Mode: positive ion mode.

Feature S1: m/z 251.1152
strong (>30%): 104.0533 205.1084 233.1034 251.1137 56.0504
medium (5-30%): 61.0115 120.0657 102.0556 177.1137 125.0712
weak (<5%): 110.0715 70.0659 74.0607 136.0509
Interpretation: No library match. Formula: undetermined. By mass alone: 125.0712 C6H9N2O+, 120.0657 C4H10NO3+, 102.0556 C4H8NO2+. It comes off at 22 s.

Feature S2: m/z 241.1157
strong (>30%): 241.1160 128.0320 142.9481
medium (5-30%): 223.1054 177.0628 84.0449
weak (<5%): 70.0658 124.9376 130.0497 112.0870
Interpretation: Ion C9H18N2NaO4+, likely [M+Na]+ of C9H18N2O4; structure open. Class: Carboxylic acids and derivatives. A better scan would help confirm this. Confidence 0.91. It comes off at 25 s.
Assigned peaks: 70.0658: C4H8N+ (loss of C5H10NNaO4); 84.0449: C4H6NO+ (loss of C5H12NNaO3); 128.0320: C3H7NNaO3+ (loss of C6H11NO); 130.0497: C5H8NO3+ (loss of C4H10NNaO); 223.1054: C9H16N2NaO3+ (loss of H2O); 241.1160: C9H18N2NaO4+ (precursor)

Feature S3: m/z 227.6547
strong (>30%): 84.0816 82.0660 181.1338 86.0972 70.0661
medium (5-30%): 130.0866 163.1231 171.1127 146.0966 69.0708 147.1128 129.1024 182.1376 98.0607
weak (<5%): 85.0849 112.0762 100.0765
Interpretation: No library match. Formula: undetermined. It comes off at 36 s.

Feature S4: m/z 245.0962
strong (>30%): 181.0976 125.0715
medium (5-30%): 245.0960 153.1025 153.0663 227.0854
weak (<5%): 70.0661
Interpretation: Tentatively Cyclo(L-Pro-OMet), C[S+]([O-])CCC1NC(=O)C2CCCN2C1=O or a related isomer (C10H16N2O3S, [M+H]+). Class: Carboxylic acids and derivatives. Confidence 0.65. It comes off at 40 s.
Assigned peaks: 70.0661: C4H8N+ (loss of C6H9NO3S); 125.0715: C6H9N2O+ (loss of C4H8O2S); 153.0663: C7H9N2O2+ (loss of C3H8OS); 153.1025: C8H13N2O+ (loss of C2H4O2S); 181.0976: C9H13N2O2+ (loss of CH4OS); 227.0854: C10H15N2O2S+ (loss of H2O); 245.0960: C10H17N2O3S+ (precursor)
Chance of each structure for C10H16N2O3S [M+H]+: Cyclo(L-Pro-OMet), C[S+]([O-])CCC1NC(=O)C2CCCN2C1=O (0.65); something else (0.35)

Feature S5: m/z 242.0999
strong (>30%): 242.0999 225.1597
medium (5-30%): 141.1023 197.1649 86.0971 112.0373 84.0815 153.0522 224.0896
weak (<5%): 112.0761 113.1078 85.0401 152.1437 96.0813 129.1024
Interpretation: Composition C9H17NNaO5+; not identified further. It comes off at 49 s.

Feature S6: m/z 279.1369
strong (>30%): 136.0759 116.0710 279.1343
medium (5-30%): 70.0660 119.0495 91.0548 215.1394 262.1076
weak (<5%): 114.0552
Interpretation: Ion C11H23N2O4S+, likely [M+H]+ of C11H22N2O4S; structure open. Class: Carboxylic acids and derivatives. A better scan would help confirm this. Confidence 0.81. It comes off at 49 s.
Assigned peaks: 70.0660: C4H8N+; 91.0548: C7H7+ (loss of C4H16N2O4S); 114.0552: C5H8NO2+ (loss of C6H15NO2S); 116.0710: C5H10NO2+ (loss of C6H13NO2S); 119.0495: C8H7O+ (loss of C3H16N2O3S); 136.0759: C8H10NO+ (loss of C3H13NO3S); 215.1394: C10H19N2O3+ (loss of CH4OS)
Chance of each structure for C11H22N2O4S [M+H]+: Ile-Met(O), CCC(C)C(N)C(=O)NC(CC[S+](C)[O-])C(=O)O (0.26); CC(C)CC(N)C(=O)NC(CCS(C)=O)C(=O)O (0.07); something else (0.67)

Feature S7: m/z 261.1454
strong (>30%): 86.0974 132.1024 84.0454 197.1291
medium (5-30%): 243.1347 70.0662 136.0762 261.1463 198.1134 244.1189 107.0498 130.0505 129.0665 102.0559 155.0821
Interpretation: Tentatively gamma-Glutamylleucine, CC(C)CC(NC(=O)CCC(N)C(=O)O)C(=O)O or a related isomer (C11H20N2O5, [M+H]+). Confidence 0.65. It comes off at 63 s.
Assigned peaks: 70.0662: C4H8N+ (loss of C7H13NO5); 84.0454: C4H6NO+ (loss of C7H15NO4); 86.0974: C5H12N+ (loss of C6H9NO5); 102.0559: C4H8NO2+ (loss of C7H13NO3); 107.0498: C7H7O+ (loss of C4H14N2O4); 129.0665: C5H9N2O2+ (loss of C6H12O3); 130.0505: C5H8NO3+ (loss of C6H13NO2); 132.1024: C6H14NO2+ (loss of C5H7NO3); 136.0762: C8H10NO+ (loss of C3H11NO4); 155.0821: C7H11N2O2+ (loss of C4H10O3); 197.1291: C10H17N2O2+ (loss of CH2O2 + H2O); 198.1134: C10H16NO3+ (loss of CH5NO2); 243.1347: C11H19N2O4+ (loss of H2O); 244.1189: C11H18NO5+ (loss of NH3); 261.1463: C11H21N2O5+ (precursor)
Chance of each structure for C11H20N2O5 [M+H]+: gamma-Glutamylleucine, CC(C)CC(NC(=O)CCC(N)C(=O)O)C(=O)O (0.37); gamma-Glu-Ile, CCC(C)C(NC(=O)CCC(N)C(=O)O)C(=O)O (0.11); 2-[[(4S)-4-amino-4-carboxybutanoyl]amino]hexanoic acid, CCCCC(NC(=O)CCC(N)C(=O)O)C(=O)O (0.03); something else (0.49)

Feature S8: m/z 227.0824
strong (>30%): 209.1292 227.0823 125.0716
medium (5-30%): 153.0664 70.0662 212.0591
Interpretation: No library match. Formula: undetermined. It comes off at 64 s.

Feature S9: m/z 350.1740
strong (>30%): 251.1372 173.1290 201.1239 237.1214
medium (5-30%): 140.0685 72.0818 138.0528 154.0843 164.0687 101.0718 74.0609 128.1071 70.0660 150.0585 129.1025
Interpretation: Ion C14H28N3O5S+, likely [M+H]+ of C14H27N3O5S; structure open. Class: Carboxylic acids and derivatives. Confidence 0.99. It comes off at 78 s.
Assigned peaks: 70.0660: C4H8N+; 72.0818: C4H10N+; 74.0609: C3H8NO+; 101.0718: C4H9N2O+; 128.1071: C7H14NO+; 129.1025: C6H13N2O+; 150.0585: C5H12NO2S+; 173.1290: C8H17N2O2+ (loss of C6H11NO3S); 201.1239: C9H17N2O3+ (loss of C5H11NO2S)
Chance of each structure for C14H27N3O5S [M+H]+: Thr-Val-Met, CSCCC(NC(=O)C(NC(=O)C(N)C(C)O)C(C)C)C(=O)O (0.48); something else (0.52)

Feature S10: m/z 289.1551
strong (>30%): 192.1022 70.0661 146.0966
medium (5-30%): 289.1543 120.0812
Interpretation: Ion C16H21N2O3+, likely [M+H]+ of C16H20N2O3; structure open. Class: Carboxylic acids and derivatives. A better scan would help confirm this. Confidence 0.74. It comes off at 84 s.
Assigned peaks: 70.0661: C4H8N+; 120.0812: C8H10N+ (loss of C8H11NO3); 146.0966: C10H12N+ (loss of C6H9NO3); 192.1022: C11H14NO2+ (loss of C5H7NO); 289.1543: C16H21N2O3+ (precursor)

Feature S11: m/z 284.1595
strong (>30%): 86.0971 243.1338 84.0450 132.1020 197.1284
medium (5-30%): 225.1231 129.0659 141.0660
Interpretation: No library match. Formula: undetermined. By mass alone: 141.0660 C6H9N2O2+, 132.1020 C6H14NO2+, 129.0659 C5H9N2O2+, 86.0971 C5H12N+, 84.0450 C4H6NO+. Possible markers: 86.0971 (leucine or isoleucine immonium), 84.0450 (glutamate or glutamine fragment). It comes off at 85 s.

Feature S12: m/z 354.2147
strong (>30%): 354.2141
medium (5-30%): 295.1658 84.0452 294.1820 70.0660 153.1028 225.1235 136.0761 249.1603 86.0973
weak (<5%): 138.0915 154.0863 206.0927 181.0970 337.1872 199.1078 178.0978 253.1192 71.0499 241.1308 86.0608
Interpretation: Ion C16H28N5O4+, likely [M+H]+ of C16H27N5O4; structure open. Class: Carboxylic acids and derivatives. Confidence 0.86. It comes off at 92 s.
Assigned peaks: 70.0660: C4H8N+; 71.0499: C4H7O+; 84.0452: C4H6NO+; 86.0608: C4H8NO+; 86.0973: C5H12N+; 136.0761: C8H10NO+; 138.0915: C8H12NO+; 153.1028: C8H13N2O+; 154.0863: C8H12NO2+; 178.0978: C9H12N3O+ (loss of C7H16N2O3); 181.0970: C9H13N2O2+ (loss of C7H15N3O2); 199.1078: C9H15N2O3+ (loss of C7H13N3O); 206.0927: C10H12N3O2+ (loss of C6H16N2O2); 225.1235: C11H17N2O3+ (loss of C5H11N3O); 241.1308: C10H17N4O3+ (loss of C6H11NO); 249.1603: C14H21N2O2+ (loss of C2H7N3O2); 253.1192: C12H17N2O4+ (loss of C4H11N3); 294.1820: C15H24N3O3+ (loss of CH4N2O); 295.1658: C15H23N2O4+ (loss of CH5N3); 337.1872: C16H25N4O4+ (loss of NH3); 354.2141: C16H28N5O4+ (precursor)

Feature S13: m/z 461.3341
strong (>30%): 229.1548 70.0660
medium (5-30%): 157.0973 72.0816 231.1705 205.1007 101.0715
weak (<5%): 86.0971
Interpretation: Ion formula probably C22H45N4O6+. Another ion of the same compound would help confirm this. Confidence 0.52. It comes off at 93 s.
Assigned peaks: 70.0660: C4H8N+; 72.0816: C4H10N+; 86.0971: C5H12N+; 101.0715: C4H9N2O+; 157.0973: C7H13N2O2+; 205.1007: C16H13+; 229.1548: C11H21N2O3+; 231.1705: C11H23N2O3+

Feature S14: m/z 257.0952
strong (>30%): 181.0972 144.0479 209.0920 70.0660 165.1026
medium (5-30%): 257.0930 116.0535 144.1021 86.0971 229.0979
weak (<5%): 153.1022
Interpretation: Ion formula probably C11H17N2O3S+. Class: Carboxylic acids and derivatives. Confidence 0.70. It comes off at 128 s.
Assigned peaks: 70.0660: C4H8N+ (loss of C7H9NO3S); 86.0971: C5H12N+ (loss of C6H5NO3S); 116.0535: C5H10NS+ (loss of C6H7NO3); 144.0479: C6H10NOS+ (loss of C5H7NO2); 144.1021: C7H14NO2+ (loss of C4H3NOS); 153.1022: C8H13N2O+ (loss of C3H4O2S); 165.1026: C9H13N2O+ (loss of C2H4O2S); 181.0972: C9H13N2O2+ (loss of C2H4OS); 209.0920: C10H13N2O3+ (loss of CH4S); 257.0930: C11H17N2O3S+ (precursor)
Chance of each structure for C11H16N2O3S [M+H]+: Ozolinone, CN1C(=O)C(N2CCCCC2)SC1=CC(=O)O (0.20); something else (0.80)

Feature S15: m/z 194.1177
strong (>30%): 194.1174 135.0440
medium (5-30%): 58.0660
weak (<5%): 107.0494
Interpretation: Tentatively (4-carboxyphenyl)methyl-trimethylazanium, C[N+](C)(C)Cc1ccc(C(=O)O)cc1 (C11H16NO2, [M]+). Confidence 0.58. It comes off at 130 s.
Assigned peaks: 58.0660: C3H8N+ (loss of C8H8O2); 107.0494: C7H7O+ (loss of C4H9NO); 135.0440: C8H7O2+ (loss of C3H9N); 194.1174: C11H16NO2+ (precursor)
Chance of each structure for C11H16NO2 [M]+: (4-carboxyphenyl)methyl-trimethylazanium, C[N+](C)(C)Cc1ccc(C(=O)O)cc1 (0.58); (3-carboxyphenyl)methyl-trimethylazanium, C[N+](C)(C)Cc1cccc(C(=O)O)c1 (0.06); something else (0.36)

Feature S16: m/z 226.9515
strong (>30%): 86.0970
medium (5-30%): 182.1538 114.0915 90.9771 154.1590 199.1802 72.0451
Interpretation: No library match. Formula: undetermined. It comes off at 134 s.

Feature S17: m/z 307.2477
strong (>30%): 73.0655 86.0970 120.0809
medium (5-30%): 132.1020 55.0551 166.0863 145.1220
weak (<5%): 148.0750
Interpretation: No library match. Formula: undetermined. By mass alone: 120.0809 C8H10N+, 86.0970 C5H12N+. Possible markers: 120.0809 (phenylalanine immonium), 86.0970 (leucine or isoleucine immonium). It comes off at 141 s.

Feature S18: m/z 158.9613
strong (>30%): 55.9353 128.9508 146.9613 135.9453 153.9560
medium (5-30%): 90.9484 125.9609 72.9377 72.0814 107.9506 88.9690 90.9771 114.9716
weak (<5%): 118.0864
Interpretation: Reads as inorganic or metal-containing ion. Confidence 0.80. It comes off at 150 s.

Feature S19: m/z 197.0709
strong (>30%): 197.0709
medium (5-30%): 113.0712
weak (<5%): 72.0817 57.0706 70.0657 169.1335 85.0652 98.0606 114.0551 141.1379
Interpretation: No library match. Formula: undetermined. By mass alone: 85.0652 C5H9O+, 70.0657 C4H8N+. Possible markers: 70.0657 (proline immonium). It comes off at 156 s.

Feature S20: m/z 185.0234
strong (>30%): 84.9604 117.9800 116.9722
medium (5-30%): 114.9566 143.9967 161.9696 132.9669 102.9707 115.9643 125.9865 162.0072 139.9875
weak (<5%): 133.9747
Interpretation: Reads as inorganic or metal-containing ion. Confidence 0.80. It comes off at 184 s.

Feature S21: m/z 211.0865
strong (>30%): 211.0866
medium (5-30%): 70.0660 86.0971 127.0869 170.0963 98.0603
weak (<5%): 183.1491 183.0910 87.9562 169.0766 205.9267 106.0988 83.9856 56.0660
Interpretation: Ion formula probably C13H11N2O+. The call may need more than this one scan. It comes off at 221 s.

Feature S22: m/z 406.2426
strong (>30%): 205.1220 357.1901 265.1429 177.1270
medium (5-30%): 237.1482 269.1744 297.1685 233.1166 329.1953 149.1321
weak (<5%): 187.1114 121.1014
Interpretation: Ion C19H36NO8+, likely [M+NH4]+ of C19H32O8; structure open. It comes off at 229 s.

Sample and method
Instrument: Q Exactive Focus
Preparation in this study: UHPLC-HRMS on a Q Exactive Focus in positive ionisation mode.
This injection: run type: pooled QC; method: UHPLC-HRMS Q Exactive Focus positive mode
Dataset: PA M1 PA14 dataset workshop material
